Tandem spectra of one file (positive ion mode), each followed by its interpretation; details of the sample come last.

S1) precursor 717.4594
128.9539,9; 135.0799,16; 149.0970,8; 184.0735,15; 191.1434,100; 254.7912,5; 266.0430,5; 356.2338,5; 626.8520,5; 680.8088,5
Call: [M+NH4]+ of C42H57N3O6, probably Antioxidant TH-1790, Cc1cc(C(C)(C)C)c(O)c(C)c1Cn1c(=O)n(Cc2c(C)cc(C(C)(C)C)c(O)c2C)c(=O)n(Cc2c(C)cc(C(C)(C)C)c(O)c2C)c1=O. This scan alone may not settle the call. (p = 0.76). Observed at 30.5 min.
Chance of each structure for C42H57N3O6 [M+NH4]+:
- 76% Antioxidant TH-1790, Cc1cc(C(C)(C)C)c(O)c(C)c1Cn1c(=O)n(Cc2c(C)cc(C(C)(C)C)c(O)c2C)c(=O)n(Cc2c(C)cc(C(C)(C)C)c(O)c2C)c1=O
- 24% other
Annotated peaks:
- m/z 135.0799 C9H11O+
- m/z 149.0970 C10H13O+
- m/z 184.0735 C9H12O4+•
- m/z 191.1434 C13H19O+ (*Cc1c(C)cc(C(C)(C)C)c(O)c1C)
- m/z 356.2338 C21H30N3O2+

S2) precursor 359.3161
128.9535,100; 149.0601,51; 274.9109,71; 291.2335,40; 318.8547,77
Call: Ion formula probably C21H43O4+. This scan alone may not settle the call. Observed at 30.5 min.

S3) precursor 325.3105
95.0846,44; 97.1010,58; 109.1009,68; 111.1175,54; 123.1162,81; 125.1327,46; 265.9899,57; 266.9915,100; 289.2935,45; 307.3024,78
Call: Ion formula probably C21H41O2+. This scan alone may not settle the call. Observed at 30.7 min.

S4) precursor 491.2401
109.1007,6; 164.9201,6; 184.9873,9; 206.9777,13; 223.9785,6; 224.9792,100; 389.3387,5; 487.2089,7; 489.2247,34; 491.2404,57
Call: Ion formula probably C25H35N2O8+. This scan alone may not settle the call. Observed at 31.0 min.

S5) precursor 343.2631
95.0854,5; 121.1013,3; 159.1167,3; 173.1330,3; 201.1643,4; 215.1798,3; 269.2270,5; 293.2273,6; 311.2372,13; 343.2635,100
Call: Tentatively the lipid FA 22:6 methyl ester (C23H34O2, [M+H]+). (p = 0.58). Observed at 30.9 min.
Annotated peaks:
- m/z 95.0854 C7H11+
- m/z 121.1013 C9H13+
- m/z 159.1167 C12H15+
- m/z 173.1330 C13H17+
- m/z 201.1643 C15H21+
- m/z 215.1798 C16H23+
- m/z 269.2270 C20H29+ (loss of C3H6O2)
- m/z 293.2273 C22H29+ (loss of CH6O2)
- m/z 311.2372 C22H31O+ (loss of CH4O)
- m/z 343.2635 C23H35O2+ (precursor)

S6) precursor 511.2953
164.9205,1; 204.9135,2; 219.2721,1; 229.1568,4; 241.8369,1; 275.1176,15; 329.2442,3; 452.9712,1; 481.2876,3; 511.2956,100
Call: C29H45NaO4P+; most likely C29H45O4P as [M+Na]+. No structure assigned. This ion alone may not settle the call. (p = 0.85). Observed at 31.4 min.
Annotated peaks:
- m/z 229.1568 C14H22NaO+
- m/z 511.2956 C29H45NaO4P+ (precursor)

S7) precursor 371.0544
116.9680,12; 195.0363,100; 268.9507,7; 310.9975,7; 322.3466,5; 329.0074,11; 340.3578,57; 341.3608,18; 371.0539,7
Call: Reads as metal adduct ion. This scan alone may not settle the call. (p = 0.76). Observed at 31.1 min.

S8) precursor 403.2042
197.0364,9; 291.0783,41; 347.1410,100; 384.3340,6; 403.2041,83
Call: Ion formula probably C23H32O4P+. (p = 0.60). Observed at 31.6 min.
Chance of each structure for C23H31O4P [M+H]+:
- 26% Cc1cc2c(c(C(C)(C)C)c1)OP(=O)(O)Oc1c(cc(C)cc1C(C)(C)C)C2
- 74% other
Annotated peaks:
- m/z 197.0364 C9H10O3P+
- m/z 291.0783 C15H16O4P+
- m/z 347.1410 C19H24O4P+ (loss of C4H8)
- m/z 403.2041 C23H32O4P+ (precursor)

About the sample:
Sample origin: Homo sapiens
Acquired on: LTQ Orbitrap Velos
Preparation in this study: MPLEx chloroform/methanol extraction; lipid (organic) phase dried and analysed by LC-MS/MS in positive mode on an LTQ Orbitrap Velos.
Method: lipidomics, positive mode
Material: Calu-3 2B4 cells
Time: 0 hours
Treatment: MERS-CoV delta16 mutant infection
Project: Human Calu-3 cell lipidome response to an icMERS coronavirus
